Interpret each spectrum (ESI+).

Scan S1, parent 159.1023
91.0578 8
95.0740 17
97.0663 25 C6H9O+ loss of C2H6O2
98.0592 19
113.0713 7
113.0994 25
121.0111 12
134.9719 18
141.0927 100 C8H13O2+ loss of H2O
Call: Likely formula C8H14O3 ([M+H]+, ion C8H15O3+). A better scan would help confirm this. RT = 1.6 min

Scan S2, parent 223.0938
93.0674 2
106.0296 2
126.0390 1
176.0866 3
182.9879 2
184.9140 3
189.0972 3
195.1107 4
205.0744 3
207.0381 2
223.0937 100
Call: Best ion formula, uncertain: C10H16NaO4+. A better scan would help confirm this. RT = 1.9 min

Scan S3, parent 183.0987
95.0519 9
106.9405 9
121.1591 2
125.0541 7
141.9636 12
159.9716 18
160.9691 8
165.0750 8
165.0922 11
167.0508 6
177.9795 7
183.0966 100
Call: Reads as inorganic or metal-containing ion. A better scan would help confirm this. RT = 1.8 min

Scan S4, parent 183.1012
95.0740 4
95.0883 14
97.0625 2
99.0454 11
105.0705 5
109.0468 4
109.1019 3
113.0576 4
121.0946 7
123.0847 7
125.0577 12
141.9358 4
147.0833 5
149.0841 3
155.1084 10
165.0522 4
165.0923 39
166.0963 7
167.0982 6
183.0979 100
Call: Neutral losses: H2O to 165.0923. Fragments with one fitting formula: 109.1019 C8H13+, 105.0705 C8H9+. Formula: undetermined. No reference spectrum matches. RT = 1.9 min

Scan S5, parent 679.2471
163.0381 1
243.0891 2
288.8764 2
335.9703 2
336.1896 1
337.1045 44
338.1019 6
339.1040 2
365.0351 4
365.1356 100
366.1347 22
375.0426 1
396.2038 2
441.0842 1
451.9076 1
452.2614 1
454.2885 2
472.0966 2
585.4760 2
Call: Best ion formula, uncertain: C35H35N8O5S+. A better scan would help confirm this. RT = 1.5 min.
Ranked candidates for C35H34N8O5S [M+H]+: [C-]#[N+]C(=Cc1cc2c(s1)-c1ccc(N(C)CCOC(=O)NCc3ccc(COc4nc(N)nc5nc[nH]c45)cc3)cc1C2(C)C)C(=O)OC (0.14); COC(=O)C(C#N)=Cc1cc2c(s1)-c1ccc(N(C)CCOC(=O)NCc3ccc(COc4nc(N)nc5nc[nH]c45)cc3)cc1C2(C)C (0.07); something else (0.79)

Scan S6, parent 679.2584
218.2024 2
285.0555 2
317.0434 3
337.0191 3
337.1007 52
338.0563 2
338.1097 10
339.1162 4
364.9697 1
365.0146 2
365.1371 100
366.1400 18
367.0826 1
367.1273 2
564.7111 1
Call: Tentative formulas, best first: C33H43O15+ 0.48. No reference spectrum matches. RT = 1.5 min

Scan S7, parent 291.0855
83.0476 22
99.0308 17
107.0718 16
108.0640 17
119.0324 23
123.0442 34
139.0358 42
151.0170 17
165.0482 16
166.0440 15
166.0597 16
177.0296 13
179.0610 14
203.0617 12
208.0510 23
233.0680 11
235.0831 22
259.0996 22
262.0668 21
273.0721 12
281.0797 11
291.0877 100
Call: The ion is C15H15O6+. A better scan would help confirm this. RT = 1.9 min

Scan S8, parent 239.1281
105.0401 13
115.1171 22
118.0944 10
119.0846 9 C9H11+
120.0840 20
149.0594 26 C9H9O2+ loss of C4H10O2
163.0769 100 C10H11O2+ loss of C3H8O2
164.0698 15
165.0558 20 C9H9O3+ loss of C4H10O
177.0576 24
179.7831 4
180.1125 25
184.0156 16
Call: Likely formula C13H18O4 ([M+H]+, ion C13H19O4+). Likely class: Benzene and substituted derivatives. A better scan would help confirm this. RT = 1.5 min.
Ranked candidates for C13H18O4 [M+H]+: 1-(2-hydroxypropoxy)propan-2-yl benzoate, CC(O)COCC(C)OC(=O)c1ccccc1 (0.30); 3-(3-hydroxypropoxy)propyl benzoate, O=C(OCCCOCCCO)c1ccccc1 (0.11); 2-(2-hydroxypropoxy)propyl benzoate, CC(O)COC(C)COC(=O)c1ccccc1 (0.05); 1-(1-hydroxypropan-2-yloxy)propan-2-yl benzoate, CC(CO)OCC(C)OC(=O)c1ccccc1 (0.05); 2-(1-hydroxypropan-2-yloxy)propyl benzoate, CC(CO)OC(C)COC(=O)c1ccccc1 (0.03); something else (0.46)

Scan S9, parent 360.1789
105.0283 11
106.0221 5
149.1237 5
163.0111 6
163.0762 100 C10H11O2+
164.0541 5 C5H10NO5+
164.0786 23
171.1003 9 C9H15O3+
183.1026 6 C10H15O3+
193.1273 6
196.0919 2
233.0706 4
254.9369 5
276.0934 8
285.0621 5
307.1144 2
317.0515 3
343.1509 3
Call: [M+NH4]+ of C20H22O5; probably Di(propylene glycol) dibenzoate, CC(COCC(C)OC(=O)c1ccccc1)OC(=O)c1ccccc1 or a near isomer. Likely class: Benzene and substituted derivatives. RT = 1.6 min.
Ranked candidates for C20H22O5 [M+NH4]+: Di(propylene glycol) dibenzoate, CC(COCC(C)OC(=O)c1ccccc1)OC(=O)c1ccccc1 (0.48); 2-(2-benzoyloxypropoxy)propyl benzoate, CC(COC(=O)c1ccccc1)OCC(C)OC(=O)c1ccccc1 (0.19); 2-(1-benzoyloxypropan-2-yloxy)propyl benzoate, CC(COC(=O)c1ccccc1)OC(C)COC(=O)c1ccccc1 (0.09); 3-(3-benzoyloxypropoxy)propyl benzoate, O=C(OCCCOCCCOC(=O)c1ccccc1)c1ccccc1 (0.06); something else (0.18)

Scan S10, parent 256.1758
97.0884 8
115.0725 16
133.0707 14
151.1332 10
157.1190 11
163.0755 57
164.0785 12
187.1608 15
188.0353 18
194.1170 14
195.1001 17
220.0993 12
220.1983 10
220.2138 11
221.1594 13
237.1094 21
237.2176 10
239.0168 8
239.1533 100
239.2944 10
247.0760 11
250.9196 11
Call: The ion is C10H26NO6+. A better scan would help confirm this. Much of the strong signal is not assigned to this ion. RT = 1.7 min

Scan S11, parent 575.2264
145.0304 5
163.0799 5
233.0476 6
233.0844 7
241.1358 4
261.1098 39
265.1400 4
286.0232 3
311.1662 3
321.0981 4
337.1031 72 C18H18NaO5+
337.2039 4
338.0993 16
339.0898 4
339.2299 4
365.0100 4
365.1354 100
366.1369 26
367.1456 5
368.1375 6
413.2578 4
471.0259 4
Call: Likely formula C31H36O9 ([M+Na]+, ion C31H36NaO9+). A better scan would help confirm this. RT = 1.5 min

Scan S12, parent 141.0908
95.0822 20
97.0656 74 C6H9O+ loss of C2H4O
113.0955 56 C7H13O+ loss of CO
114.1360 5
123.0755 31
141.0900 100 C8H13O2+ precursor
Call: Likely formula C8H12O2 ([M+H]+, ion C8H13O2+). RT = 1.6 min.
Ranked candidates for C8H12O2 [M+H]+: 3-ethyl-2-hydroxy-4-methylcyclopent-2-en-1-one, CCC1=C(O)C(=O)CC1C (0.04); 4-methyl-5-oxohept-3-enal, CCC(=O)C(C)=CCC=O (0.04); 4,4,5-trimethylcyclopentane-1,3-dione, CC1C(=O)CC(=O)C1(C)C (0.03); something else (0.89)

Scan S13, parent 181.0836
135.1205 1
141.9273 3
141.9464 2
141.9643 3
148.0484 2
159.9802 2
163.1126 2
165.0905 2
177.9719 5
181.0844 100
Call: Best ion formula, uncertain: C10H13O3+. A better scan would help confirm this. RT = 1.6 min

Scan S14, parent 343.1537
105.0329 8 C7H5O+ benzoyl
106.0345 4
135.0412 3
162.9939 2
163.0333 4
163.0760 100 C10H11O2+ (piece *CC(C)OC(=O)c1ccccc1)
164.0384 3
164.0765 15
165.1697 3
178.1453 2
183.0593 3
183.0976 15
184.1035 2
185.1208 2
233.0817 3
285.1752 3
314.1955 3
Call: [M+H]+ of C20H22O5, probably Di(propylene glycol) dibenzoate, CC(COCC(C)OC(=O)c1ccccc1)OC(=O)c1ccccc1. A better scan would help confirm this. RT = 1.5 min.
Ranked candidates for C20H22O5 [M+H]+: Di(propylene glycol) dibenzoate, CC(COCC(C)OC(=O)c1ccccc1)OC(=O)c1ccccc1 (0.76); something else (0.24)

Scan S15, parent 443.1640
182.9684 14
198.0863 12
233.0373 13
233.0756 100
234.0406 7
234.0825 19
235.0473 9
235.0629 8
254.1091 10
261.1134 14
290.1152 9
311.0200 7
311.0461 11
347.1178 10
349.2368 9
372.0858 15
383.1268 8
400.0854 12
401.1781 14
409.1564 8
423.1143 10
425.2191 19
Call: Best ion formula, uncertain: C22H28NaO8+. A better scan would help confirm this. Much of the strong signal is not assigned to this ion. RT = 1.8 min

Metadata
Sample origin: Homo sapiens
MS platform: maXis
Study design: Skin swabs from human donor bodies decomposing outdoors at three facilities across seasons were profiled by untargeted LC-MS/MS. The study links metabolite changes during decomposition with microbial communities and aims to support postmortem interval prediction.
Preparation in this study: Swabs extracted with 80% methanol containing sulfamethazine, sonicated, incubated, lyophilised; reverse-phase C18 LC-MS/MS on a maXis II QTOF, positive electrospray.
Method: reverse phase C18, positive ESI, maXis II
Material: skin swab
Clinical group: deceased
Treatment: decomposition of donor body outdoors
Extract: 80% methanol
Dataset: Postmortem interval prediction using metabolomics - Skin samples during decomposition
